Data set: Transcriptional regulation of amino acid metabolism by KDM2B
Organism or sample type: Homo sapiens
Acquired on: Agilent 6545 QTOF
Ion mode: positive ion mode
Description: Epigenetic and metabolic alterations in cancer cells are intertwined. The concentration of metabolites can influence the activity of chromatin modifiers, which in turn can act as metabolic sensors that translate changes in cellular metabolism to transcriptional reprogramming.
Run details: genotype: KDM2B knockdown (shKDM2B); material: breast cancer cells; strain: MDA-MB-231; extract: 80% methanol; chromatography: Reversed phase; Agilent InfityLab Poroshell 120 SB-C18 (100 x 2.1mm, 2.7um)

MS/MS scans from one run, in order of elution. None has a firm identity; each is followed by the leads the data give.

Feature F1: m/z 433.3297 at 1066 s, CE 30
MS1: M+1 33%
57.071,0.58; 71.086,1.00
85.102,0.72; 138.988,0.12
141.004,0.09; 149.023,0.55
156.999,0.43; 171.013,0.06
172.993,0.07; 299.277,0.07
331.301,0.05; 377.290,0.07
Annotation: Ion formula probably C27H45O4+. Likely class: Benzene and substituted derivatives. Estimated probability 0.77.
Peak formulas, by exact mass: 331.301 C23H39O+ loss of C4H6O3 | 149.023 C8H5O3+ | 85.102 C6H13+ | 71.086 C5H11+ | 57.071 C4H9+

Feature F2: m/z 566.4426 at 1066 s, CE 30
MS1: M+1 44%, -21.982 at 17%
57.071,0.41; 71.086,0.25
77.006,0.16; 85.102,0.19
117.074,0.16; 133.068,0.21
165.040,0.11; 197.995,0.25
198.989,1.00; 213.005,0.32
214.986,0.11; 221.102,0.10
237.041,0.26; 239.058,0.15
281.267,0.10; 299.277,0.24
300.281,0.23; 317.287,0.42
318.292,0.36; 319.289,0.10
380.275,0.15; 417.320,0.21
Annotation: Low-mass fragments fit 85.102 C6H13+, 71.086 C5H11+. No formula scored well. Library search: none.

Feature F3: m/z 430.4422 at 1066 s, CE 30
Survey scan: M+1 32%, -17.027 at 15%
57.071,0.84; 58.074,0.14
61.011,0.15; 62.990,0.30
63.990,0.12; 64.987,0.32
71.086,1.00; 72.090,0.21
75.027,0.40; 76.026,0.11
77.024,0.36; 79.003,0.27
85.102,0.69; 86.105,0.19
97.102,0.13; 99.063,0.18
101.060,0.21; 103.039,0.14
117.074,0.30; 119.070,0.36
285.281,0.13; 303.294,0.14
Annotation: Low-mass fragments fit 119.070 C5H11O3+, 103.039 C4H7O3+, 101.060 C5H9O2+, 97.102 C7H13+, 85.102 C6H13+, 77.024 C2H5O3+, 71.086 C5H11+. No formula scored well. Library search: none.

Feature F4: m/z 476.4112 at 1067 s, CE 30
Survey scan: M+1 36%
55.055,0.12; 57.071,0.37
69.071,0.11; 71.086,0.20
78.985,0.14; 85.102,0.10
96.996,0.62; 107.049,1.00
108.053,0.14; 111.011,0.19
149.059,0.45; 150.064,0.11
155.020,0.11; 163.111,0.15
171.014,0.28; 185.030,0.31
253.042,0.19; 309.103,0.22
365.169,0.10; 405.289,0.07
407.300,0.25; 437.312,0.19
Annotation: Low-mass fragments fit 85.102 C6H13+, 71.086 C5H11+, 69.071 C5H9+. No formula scored well. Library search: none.

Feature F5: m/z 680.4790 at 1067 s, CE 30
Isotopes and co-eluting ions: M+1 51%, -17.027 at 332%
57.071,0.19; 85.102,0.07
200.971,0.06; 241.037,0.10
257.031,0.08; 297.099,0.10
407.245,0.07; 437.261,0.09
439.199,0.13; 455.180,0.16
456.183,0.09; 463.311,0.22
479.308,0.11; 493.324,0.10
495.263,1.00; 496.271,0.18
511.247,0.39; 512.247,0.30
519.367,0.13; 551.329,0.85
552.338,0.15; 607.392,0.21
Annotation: Ion formula probably C42H67NO4P+.

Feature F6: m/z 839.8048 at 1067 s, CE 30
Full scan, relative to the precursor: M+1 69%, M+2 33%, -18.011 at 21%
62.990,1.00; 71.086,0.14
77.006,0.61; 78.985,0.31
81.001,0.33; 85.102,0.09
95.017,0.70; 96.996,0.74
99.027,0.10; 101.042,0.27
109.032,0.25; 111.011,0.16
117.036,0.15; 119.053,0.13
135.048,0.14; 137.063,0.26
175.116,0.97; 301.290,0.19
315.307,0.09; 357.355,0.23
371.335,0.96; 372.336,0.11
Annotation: Low-mass fragments fit 85.102 C6H13+, 71.086 C5H11+. No formula scored well. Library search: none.

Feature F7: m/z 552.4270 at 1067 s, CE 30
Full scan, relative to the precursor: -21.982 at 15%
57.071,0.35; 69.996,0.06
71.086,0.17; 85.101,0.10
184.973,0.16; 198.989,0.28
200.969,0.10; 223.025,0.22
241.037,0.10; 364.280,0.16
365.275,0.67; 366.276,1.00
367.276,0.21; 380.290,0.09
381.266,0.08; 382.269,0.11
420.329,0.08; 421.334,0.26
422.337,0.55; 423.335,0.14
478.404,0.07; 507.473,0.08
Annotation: Low-mass fragments fit 85.101 C6H13+, 71.086 C5H11+. No formula scored well. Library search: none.

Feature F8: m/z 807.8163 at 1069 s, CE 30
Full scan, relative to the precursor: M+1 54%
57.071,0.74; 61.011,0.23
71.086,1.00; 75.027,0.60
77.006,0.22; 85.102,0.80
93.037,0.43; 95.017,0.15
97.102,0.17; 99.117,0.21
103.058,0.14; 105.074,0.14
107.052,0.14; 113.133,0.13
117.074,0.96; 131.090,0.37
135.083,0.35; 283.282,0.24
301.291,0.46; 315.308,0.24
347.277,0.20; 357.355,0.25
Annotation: Low-mass fragments fit 113.133 C8H17+, 99.117 C7H15+, 97.102 C7H13+, 85.102 C6H13+, 71.086 C5H11+. No formula scored well. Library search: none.

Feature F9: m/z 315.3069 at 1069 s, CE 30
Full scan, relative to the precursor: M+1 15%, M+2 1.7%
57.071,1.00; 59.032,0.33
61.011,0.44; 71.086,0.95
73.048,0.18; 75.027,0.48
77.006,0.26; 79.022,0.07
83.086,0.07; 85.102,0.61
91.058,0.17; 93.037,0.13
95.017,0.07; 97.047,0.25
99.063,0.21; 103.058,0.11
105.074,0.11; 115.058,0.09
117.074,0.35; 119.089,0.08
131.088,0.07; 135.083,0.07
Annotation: Low-mass fragments fit 85.102 C6H13+, 83.086 C6H11+, 71.086 C5H11+. No formula scored well. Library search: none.

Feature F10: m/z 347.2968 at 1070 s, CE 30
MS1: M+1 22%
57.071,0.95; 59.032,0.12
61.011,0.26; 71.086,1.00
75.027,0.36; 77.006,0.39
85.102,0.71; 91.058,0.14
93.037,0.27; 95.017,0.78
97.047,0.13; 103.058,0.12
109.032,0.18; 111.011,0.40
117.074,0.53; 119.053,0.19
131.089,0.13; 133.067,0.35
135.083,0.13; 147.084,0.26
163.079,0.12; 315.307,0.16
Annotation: Low-mass fragments fit 85.102 C6H13+, 71.086 C5H11+. No formula scored well. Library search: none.

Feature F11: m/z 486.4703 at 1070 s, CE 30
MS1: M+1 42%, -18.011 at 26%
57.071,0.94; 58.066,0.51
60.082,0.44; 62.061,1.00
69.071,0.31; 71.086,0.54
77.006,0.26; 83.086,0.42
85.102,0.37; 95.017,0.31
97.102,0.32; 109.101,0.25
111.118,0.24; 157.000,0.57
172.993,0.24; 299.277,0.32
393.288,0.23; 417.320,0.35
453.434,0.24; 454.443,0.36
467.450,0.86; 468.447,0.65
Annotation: Low-mass fragments fit 111.118 C8H15+, 109.101 C8H13+, 97.102 C7H13+, 85.102 C6H13+, 83.086 C6H11+, 71.086 C5H11+, 69.071 C5H9+, 62.061 C2H8NO+, 58.066 C3H8N+. No formula scored well. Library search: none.

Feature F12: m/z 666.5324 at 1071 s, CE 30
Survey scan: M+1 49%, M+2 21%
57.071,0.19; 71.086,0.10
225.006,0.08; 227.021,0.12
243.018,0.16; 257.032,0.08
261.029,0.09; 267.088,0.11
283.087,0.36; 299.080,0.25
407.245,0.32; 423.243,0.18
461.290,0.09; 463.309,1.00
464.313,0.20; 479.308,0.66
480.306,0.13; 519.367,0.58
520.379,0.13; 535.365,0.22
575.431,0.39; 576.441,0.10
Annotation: Low-mass fragments fit 71.086 C5H11+. No formula scored well. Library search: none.

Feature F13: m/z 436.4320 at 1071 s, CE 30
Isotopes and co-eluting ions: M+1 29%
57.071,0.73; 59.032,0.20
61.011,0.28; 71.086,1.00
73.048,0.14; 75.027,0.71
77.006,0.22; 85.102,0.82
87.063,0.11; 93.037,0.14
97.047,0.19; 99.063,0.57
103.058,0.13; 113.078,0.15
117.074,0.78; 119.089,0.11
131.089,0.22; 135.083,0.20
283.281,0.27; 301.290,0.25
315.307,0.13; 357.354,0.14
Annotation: Low-mass fragments fit 85.102 C6H13+, 71.086 C5H11+. No formula scored well. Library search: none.

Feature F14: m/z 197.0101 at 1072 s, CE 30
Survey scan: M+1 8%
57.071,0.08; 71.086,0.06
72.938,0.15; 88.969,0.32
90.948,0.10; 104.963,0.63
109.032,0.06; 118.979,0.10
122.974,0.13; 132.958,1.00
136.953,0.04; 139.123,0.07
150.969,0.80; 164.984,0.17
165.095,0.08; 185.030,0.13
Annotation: Reads as inorganic or metal-containing ion. Estimated probability 0.80.

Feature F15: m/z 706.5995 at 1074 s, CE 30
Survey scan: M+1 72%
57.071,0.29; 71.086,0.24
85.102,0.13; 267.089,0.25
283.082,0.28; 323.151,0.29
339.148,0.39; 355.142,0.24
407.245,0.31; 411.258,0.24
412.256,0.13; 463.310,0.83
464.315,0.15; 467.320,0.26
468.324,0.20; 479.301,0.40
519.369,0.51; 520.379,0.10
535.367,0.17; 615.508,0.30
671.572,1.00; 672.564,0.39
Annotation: Low-mass fragments fit 85.102 C6H13+, 71.086 C5H11+, 57.071 C4H9+. No formula scored well. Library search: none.

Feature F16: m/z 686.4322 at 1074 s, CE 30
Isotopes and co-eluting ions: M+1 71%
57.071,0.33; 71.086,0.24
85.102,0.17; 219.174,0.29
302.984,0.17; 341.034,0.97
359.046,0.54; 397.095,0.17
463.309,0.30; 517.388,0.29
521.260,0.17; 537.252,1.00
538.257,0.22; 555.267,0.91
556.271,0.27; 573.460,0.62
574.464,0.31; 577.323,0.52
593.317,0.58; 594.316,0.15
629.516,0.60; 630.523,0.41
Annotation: Low-mass fragments fit 85.102 C6H13+, 71.086 C5H11+. No formula scored well. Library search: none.

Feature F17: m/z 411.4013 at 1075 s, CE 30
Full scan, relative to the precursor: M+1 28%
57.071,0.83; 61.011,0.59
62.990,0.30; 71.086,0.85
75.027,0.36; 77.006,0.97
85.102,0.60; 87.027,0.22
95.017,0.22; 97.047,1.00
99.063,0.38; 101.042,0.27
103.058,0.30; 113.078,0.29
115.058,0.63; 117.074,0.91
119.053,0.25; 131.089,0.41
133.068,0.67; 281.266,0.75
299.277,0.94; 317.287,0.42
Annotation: Low-mass fragments fit 85.102 C6H13+, 71.086 C5H11+. No formula scored well. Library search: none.

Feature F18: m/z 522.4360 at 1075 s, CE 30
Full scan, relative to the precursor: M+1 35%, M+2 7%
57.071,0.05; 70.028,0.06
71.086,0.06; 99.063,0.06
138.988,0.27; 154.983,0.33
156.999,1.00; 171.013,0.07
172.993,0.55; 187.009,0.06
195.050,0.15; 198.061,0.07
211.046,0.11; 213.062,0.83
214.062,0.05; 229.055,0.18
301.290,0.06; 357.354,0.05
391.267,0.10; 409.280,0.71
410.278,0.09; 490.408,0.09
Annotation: Ion formula probably C28H60NO7+. Another ion of the same compound would help confirm this.

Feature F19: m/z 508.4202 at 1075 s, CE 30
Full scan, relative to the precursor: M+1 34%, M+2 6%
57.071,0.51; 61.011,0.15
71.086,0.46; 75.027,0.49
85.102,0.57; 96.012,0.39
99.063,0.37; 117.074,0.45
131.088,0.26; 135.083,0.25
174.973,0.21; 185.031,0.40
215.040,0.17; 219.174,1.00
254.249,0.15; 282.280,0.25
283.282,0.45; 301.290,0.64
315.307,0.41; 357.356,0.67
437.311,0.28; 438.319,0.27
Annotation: Ion formula probably C27H58NO7+. Another ion of the same compound would help confirm this.

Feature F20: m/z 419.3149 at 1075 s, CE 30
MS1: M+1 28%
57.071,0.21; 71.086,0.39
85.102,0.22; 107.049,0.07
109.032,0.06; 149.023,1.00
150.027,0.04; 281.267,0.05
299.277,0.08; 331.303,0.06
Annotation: Ion C26H43O4+, likely [M+H]+ of C26H42O4; structure open. A better scan would help confirm this. Estimated probability 0.80.
Peak formulas, by exact mass: 149.023 C8H5O3+ | 107.049 C7H7O+ | 85.102 C6H13+ | 71.086 C5H11+ | 57.071 C4H9+
Candidates for C26H42O4 [M+H]+, with the chance of each: 25% Maxacalcitol, C=C1C(=CC=C2CCCC3(C)C2CCC3C(C)OCCC(C)(C)O)CC(O)CC1O | 5% Diisononyl phthalate, CC(C)CCCCCCOC(=O)c1ccccc1C(=O)OCCCCCCC(C)C | 3% Octyl decyl phthalate, CCCCCCCCCCOC(=O)c1ccccc1C(=O)OCCCCCCCC | 3% bis(2,6-dimethylheptyl) benzene-1,2-dicarboxylate, CC(C)CCCC(C)COC(=O)c1ccccc1C(=O)OCC(C)CCCC(C)C | 64% something else

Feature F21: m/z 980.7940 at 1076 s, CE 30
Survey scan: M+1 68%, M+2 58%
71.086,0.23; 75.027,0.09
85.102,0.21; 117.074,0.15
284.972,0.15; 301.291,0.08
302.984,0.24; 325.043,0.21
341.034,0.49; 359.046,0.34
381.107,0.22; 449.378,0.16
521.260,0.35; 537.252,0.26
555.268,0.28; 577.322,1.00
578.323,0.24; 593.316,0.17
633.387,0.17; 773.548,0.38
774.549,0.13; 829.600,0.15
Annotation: Low-mass fragments fit 85.102 C6H13+, 71.086 C5H11+. No formula scored well. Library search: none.

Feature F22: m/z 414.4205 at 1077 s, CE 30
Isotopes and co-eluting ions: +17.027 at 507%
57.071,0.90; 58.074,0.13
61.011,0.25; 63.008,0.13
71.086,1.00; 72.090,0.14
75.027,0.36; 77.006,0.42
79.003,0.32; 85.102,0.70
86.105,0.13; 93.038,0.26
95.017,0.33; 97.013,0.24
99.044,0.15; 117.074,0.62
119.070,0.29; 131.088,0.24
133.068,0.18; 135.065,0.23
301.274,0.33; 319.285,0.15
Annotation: Low-mass fragments fit 119.070 C5H11O3+, 99.044 C5H7O2+, 85.102 C6H13+, 71.086 C5H11+. No formula scored well. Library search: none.
